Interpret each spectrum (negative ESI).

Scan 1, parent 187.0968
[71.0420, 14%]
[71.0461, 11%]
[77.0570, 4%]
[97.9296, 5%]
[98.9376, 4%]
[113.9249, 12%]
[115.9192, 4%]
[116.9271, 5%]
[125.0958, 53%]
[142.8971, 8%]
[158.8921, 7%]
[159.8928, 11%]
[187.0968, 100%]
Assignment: Reads as inorganic or metal-containing ion. This scan alone may not settle the call. tR 2386 s. CE 21.5.

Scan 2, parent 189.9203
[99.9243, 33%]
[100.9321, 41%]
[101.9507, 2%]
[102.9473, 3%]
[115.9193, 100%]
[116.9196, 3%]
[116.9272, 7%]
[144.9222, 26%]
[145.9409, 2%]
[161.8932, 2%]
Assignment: Reads as inorganic or metal-containing ion. tR 2387 s. CE 21.5.

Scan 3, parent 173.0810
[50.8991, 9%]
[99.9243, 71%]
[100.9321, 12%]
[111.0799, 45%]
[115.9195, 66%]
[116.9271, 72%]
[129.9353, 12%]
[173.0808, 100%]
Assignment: Reads as inorganic or metal-containing ion. tR 2387 s. CE 21.5.

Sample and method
Sample origin: Solanum lycopersicum
Mass spectrometer: Thermo Q Exactive Plus Orbitrap
Preparation in this study: Roots ground in liquid nitrogen, extracted with isopropanol/chloroform/water plus EquiSPLASH standard; C30 reversed-phase UHPLC, Q Exactive Plus, data-dependent MS/MS, positive and negative mode.
Material: roots
Extract: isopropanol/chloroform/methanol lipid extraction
Method: C30 reversed phase, negative mode
Treatment: control (no waterlogging)
Strain: Moneymaker
Dataset: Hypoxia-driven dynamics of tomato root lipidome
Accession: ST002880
